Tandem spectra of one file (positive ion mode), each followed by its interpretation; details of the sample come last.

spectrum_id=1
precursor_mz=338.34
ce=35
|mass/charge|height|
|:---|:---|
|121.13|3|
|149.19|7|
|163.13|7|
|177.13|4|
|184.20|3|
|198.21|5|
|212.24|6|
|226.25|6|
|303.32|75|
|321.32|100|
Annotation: Composition C22H44NO+; not identified further. This scan alone may not settle the call. Eluted at 2440 s.

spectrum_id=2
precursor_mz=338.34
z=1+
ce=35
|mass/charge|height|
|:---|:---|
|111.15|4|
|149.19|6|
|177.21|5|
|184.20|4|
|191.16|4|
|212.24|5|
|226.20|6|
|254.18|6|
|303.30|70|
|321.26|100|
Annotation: Composition C22H44NO+; not identified further. This scan alone may not settle the call. Eluted at 2445 s.

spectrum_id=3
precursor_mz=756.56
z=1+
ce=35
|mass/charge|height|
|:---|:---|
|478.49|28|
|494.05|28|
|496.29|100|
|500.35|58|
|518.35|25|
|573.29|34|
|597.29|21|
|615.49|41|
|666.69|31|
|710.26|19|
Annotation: Ion formula probably C42H79NO8P+. This scan alone may not settle the call. Eluted at 2451 s.

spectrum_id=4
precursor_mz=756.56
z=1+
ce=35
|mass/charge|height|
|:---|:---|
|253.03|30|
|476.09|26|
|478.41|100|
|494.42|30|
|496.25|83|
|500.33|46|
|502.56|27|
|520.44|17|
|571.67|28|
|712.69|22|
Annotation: Ion formula probably C42H79NO8P+. This scan alone may not settle the call. Eluted at 2458 s.

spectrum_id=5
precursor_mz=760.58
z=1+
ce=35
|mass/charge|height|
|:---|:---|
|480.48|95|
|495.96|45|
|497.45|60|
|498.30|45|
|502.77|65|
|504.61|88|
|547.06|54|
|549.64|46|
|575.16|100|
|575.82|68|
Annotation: Ion formula probably C42H83NO8P+. This scan alone may not settle the call. Eluted at 2444 s.

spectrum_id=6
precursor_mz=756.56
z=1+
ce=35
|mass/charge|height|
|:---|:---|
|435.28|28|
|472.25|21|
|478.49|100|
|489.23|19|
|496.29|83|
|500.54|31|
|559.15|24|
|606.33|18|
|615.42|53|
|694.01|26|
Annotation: Ion formula probably C42H79NO8P+. This scan alone may not settle the call. Eluted at 2449 s.

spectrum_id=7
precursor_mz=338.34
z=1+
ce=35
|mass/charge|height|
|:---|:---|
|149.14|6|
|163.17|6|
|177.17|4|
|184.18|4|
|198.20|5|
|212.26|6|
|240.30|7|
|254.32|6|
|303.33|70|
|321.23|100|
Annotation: Ion formula probably C22H44NO+. This scan alone may not settle the call. Eluted at 2455 s.

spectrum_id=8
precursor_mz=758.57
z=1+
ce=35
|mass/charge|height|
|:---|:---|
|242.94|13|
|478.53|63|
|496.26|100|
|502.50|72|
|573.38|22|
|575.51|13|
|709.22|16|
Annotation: Ion formula probably C42H81NO8P+. Eluted at 2451 s.

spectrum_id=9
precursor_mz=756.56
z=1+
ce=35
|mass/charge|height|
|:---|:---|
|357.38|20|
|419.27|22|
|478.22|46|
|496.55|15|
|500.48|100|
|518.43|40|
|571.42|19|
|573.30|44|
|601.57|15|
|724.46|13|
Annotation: Ion formula probably C42H79NO8P+. This scan alone may not settle the call. Eluted at 2456 s.

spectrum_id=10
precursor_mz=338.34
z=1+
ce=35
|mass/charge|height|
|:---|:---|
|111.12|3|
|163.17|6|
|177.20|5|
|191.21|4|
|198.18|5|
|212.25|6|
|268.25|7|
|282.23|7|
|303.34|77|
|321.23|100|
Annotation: Ion formula probably C22H44NO+. This scan alone may not settle the call. Eluted at 2453 s.

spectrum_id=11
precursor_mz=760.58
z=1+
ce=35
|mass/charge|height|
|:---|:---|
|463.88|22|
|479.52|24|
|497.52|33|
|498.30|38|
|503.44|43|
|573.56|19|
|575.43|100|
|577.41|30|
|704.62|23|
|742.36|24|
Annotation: A weak lead: PC 34:1, C42H83NO8P, [M]+. This scan alone may not settle the call. Eluted at 2447 s.

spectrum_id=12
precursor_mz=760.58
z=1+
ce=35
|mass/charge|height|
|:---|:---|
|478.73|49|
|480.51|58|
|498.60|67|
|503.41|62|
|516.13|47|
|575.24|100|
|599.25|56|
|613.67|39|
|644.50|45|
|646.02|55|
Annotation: Ion formula probably C42H83NO8P+. This scan alone may not settle the call. Eluted at 2455 s.

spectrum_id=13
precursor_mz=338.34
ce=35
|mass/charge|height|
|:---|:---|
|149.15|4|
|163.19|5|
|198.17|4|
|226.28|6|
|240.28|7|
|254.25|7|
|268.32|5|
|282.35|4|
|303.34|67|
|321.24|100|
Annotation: Composition C22H44NO+; not identified further. This scan alone may not settle the call. Eluted at 2435 s.

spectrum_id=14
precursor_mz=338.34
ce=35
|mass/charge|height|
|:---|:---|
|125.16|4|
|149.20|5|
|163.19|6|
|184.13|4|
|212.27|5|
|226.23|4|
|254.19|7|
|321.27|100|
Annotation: Composition C22H44NO+; not identified further. This scan alone may not settle the call. Eluted at 2430 s.

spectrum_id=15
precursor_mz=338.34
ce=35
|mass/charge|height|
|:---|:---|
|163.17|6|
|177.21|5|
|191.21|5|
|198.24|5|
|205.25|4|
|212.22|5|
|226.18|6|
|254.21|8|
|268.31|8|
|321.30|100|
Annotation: Composition C22H44NO+; not identified further. This scan alone may not settle the call. Eluted at 2429 s.

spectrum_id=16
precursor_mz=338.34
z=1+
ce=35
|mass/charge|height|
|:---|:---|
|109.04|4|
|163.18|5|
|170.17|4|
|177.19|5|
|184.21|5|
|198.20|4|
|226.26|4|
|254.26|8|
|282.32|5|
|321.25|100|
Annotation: Ion formula probably C22H44NO+. This scan alone may not settle the call. Eluted at 2456 s.

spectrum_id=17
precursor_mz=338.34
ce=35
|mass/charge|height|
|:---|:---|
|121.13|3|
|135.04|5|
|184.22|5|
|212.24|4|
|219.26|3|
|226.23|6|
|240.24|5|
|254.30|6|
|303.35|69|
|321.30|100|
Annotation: Composition C22H44NO+; not identified further. This scan alone may not settle the call. Eluted at 2432 s.

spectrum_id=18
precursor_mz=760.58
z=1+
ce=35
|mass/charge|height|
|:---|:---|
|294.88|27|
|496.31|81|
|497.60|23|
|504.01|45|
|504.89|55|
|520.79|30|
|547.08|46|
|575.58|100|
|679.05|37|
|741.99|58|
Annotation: Ion formula probably C42H83NO8P+. This scan alone may not settle the call. Eluted at 2445 s.

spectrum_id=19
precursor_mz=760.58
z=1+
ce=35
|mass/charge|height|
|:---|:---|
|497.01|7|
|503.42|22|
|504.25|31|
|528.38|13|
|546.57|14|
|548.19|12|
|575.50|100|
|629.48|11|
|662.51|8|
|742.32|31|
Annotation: A weak lead: PC 34:1, C42H83NO8P, [M]+. This scan alone may not settle the call. Eluted at 2453 s.

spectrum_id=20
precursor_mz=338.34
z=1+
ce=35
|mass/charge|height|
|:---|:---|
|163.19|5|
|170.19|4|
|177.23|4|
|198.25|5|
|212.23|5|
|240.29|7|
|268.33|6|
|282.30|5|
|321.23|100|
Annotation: Composition C22H44NO+; not identified further. This scan alone may not settle the call. Eluted at 2437 s.

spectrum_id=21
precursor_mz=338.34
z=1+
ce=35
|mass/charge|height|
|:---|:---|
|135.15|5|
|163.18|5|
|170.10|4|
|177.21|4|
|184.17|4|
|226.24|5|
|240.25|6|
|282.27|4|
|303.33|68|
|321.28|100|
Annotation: Composition C22H44NO+; not identified further. This scan alone may not settle the call. Eluted at 2443 s.

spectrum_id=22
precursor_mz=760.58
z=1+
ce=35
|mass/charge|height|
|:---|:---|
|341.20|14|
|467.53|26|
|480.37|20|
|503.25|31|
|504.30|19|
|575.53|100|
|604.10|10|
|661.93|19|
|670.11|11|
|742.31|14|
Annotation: A weak lead: PC 34:1, C42H82NO8P, [M+H]+. This scan alone may not settle the call. Eluted at 2457 s.

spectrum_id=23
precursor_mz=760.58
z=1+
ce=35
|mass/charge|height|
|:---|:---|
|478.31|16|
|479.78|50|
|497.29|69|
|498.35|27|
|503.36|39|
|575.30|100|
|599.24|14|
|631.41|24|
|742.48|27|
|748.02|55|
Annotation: Ion formula probably C42H83NO8P+. This scan alone may not settle the call. Eluted at 2442 s.

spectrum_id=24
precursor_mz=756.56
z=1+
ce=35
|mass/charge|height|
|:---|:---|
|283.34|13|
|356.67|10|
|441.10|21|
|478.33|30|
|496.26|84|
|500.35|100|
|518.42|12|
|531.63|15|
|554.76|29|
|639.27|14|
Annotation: Ion formula probably C42H79NO8P+. This scan alone may not settle the call. Eluted at 2453 s.

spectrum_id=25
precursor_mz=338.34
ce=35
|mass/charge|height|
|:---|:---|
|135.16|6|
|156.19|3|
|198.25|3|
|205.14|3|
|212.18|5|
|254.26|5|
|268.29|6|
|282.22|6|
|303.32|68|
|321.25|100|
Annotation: Composition C22H44NO+; not identified further. This scan alone may not settle the call. Eluted at 2447 s.

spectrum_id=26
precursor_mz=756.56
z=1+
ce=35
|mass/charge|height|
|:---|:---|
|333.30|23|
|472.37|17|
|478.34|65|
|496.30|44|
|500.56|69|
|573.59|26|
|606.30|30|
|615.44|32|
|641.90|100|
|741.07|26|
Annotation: Ion formula probably C42H79NO8P+. This scan alone may not settle the call. Eluted at 2454 s.

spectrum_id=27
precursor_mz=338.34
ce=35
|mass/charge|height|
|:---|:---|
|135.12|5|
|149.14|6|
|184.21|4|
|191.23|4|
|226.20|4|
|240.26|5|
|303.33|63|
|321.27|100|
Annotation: Composition C22H44NO+; not identified further. This scan alone may not settle the call. Eluted at 2439 s.

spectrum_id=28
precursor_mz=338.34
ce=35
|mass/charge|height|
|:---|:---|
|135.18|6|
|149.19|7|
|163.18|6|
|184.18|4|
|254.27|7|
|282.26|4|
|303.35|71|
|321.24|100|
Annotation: Composition C22H44NO+; not identified further. This scan alone may not settle the call. Eluted at 2434 s.

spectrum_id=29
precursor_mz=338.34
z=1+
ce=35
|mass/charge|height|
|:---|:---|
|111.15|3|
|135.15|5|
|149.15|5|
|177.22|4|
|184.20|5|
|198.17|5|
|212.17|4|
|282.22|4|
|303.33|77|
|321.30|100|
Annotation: Composition C22H44NO+; not identified further. This scan alone may not settle the call. Eluted at 2442 s.

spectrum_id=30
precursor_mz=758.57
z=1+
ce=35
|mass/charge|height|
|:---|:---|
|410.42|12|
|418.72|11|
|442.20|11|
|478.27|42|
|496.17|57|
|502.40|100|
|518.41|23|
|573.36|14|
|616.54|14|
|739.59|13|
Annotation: A weak lead: PC 34:2, C42H80NO8P, [M+H]+. Eluted at 2448 s.

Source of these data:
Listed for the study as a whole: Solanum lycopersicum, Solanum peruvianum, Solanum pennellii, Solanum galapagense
Mass spectrometer: LTQ-FT (Thermo Fisher Scientific)
Sample: organism: Solanum peruvianum; cultivar: LA3858; tissue: fruit
Project: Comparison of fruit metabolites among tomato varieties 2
